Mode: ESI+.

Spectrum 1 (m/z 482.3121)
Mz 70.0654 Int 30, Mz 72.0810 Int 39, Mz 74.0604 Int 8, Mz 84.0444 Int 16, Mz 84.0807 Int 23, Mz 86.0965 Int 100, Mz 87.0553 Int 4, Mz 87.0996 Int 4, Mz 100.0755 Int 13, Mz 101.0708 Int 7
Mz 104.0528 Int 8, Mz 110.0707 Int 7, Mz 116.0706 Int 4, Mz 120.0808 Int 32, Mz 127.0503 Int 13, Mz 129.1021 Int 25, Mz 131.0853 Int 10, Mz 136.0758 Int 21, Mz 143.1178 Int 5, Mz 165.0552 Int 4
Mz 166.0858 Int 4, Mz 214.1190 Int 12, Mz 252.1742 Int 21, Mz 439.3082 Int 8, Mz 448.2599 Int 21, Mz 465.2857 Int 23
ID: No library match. Formula candidates: C27H40N5O3+ (score 0.51, explains 92%). Assuming C27H40N5O3+: fragment formulas: 465.2857 C27H37N4O3+, 439.3082 C26H39N4O2+, 252.1742 C18H22N+, 214.1190 C9H16N3O3+, 166.0858 C9H12NO2+, 165.0552 C9H9O3+, 143.1178 C7H15N2O+, 136.0758 C8H10NO+, 131.0853 C10H11+, 129.1021 C6H13N2O+, 127.0503 C5H7N2O2+, 120.0808 C8H10N+, 116.0706 C5H10NO2+, 110.0707 C5H8N3+, 101.0708 C4H9N2O+, 100.0755 C5H10NO+, 87.0553 C3H7N2O+, 86.0965 C5H12N+, 84.0807 C5H10N+, 84.0444 C4H6NO+, 74.0604 C3H8NO+, 72.0810 C4H10N+, 70.0654 C4H8N+. Neutral losses: NH3 to 465.2857. RT = 2.9 min

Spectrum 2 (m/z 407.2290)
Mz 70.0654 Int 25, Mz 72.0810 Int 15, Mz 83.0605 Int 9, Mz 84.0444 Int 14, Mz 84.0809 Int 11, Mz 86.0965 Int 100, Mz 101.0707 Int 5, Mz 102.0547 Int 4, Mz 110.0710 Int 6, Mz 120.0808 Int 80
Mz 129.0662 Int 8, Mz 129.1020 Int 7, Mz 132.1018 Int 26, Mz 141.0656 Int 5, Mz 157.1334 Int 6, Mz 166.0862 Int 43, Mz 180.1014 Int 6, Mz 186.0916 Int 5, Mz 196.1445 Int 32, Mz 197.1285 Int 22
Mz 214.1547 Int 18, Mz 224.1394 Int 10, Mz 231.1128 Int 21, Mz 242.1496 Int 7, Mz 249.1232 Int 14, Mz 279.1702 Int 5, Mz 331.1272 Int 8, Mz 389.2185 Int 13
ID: Tentatively Gln-Ile-Phe, CCC(C)C(NC(=O)C(N)CCC(N)=O)C(=O)NC(Cc1ccccc1)C(=O)O or a related isomer (C20H30N4O5, [M+H]+). RT = 2.9 min.
Peak formulas, by exact mass: m/z 70.0654 C4H8N+; m/z 72.0810 C4H10N+; m/z 83.0605 C4H7N2+; m/z 84.0444 C4H6NO+; m/z 84.0809 C5H10N+; m/z 86.0965 C5H12N+; m/z 101.0707 C4H9N2O+; m/z 102.0547 C4H8NO2+; m/z 110.0710 C5H8N3+; m/z 120.0808 C8H10N+; m/z 129.0662 C5H9N2O2+; m/z 129.1020 C6H13N2O+; m/z 132.1018 C6H14NO2+; m/z 141.0656 C6H9N2O2+; m/z 157.1334 C8H17N2O+; m/z 166.0862 C9H12NO2+; m/z 180.1014 C10H14NO2+; m/z 186.0916 C12H12NO+; m/z 196.1445 C10H18N3O+; m/z 197.1285 C10H17N2O2+; m/z 214.1547 C10H20N3O2+; m/z 224.1394 C11H18N3O2+; m/z 231.1128 C13H15N2O2+; m/z 242.1496 C11H20N3O3+; m/z 249.1232 C13H17N2O3+; m/z 279.1702 C15H23N2O3+; m/z 389.2185 C20H29N4O4+ (loss of H2O)
Ranked candidates for C20H30N4O5 [M+H]+: Gln-Ile-Phe, CCC(C)C(NC(=O)C(N)CCC(N)=O)C(=O)NC(Cc1ccccc1)C(=O)O: 26%; Gln-Leu-Phe, CC(C)CC(NC(=O)C(N)CCC(N)=O)C(=O)NC(Cc1ccccc1)C(=O)O: 8%; other: 66%

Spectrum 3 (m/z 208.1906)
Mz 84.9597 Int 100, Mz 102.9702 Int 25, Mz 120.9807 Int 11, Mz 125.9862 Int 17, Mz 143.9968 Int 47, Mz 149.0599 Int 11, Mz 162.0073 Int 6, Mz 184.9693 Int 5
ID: Tentative composition C10H26NO3+. This spectrum alone may not be enough to confirm it. Much of the strong signal is not assigned to this ion. RT = 2.9 min

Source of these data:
Organism or sample type: Homo sapiens
MS platform: Q Exactive
Material: stool
Treatment: stored in buffer
Method: C18 RP UHPLC positive, Q Exactive
Study: Neurogerm Core buffer-stored samples.
Keywords: GNPS, Metabolomics, Stool, Feces, Buffered, Optimization
Repository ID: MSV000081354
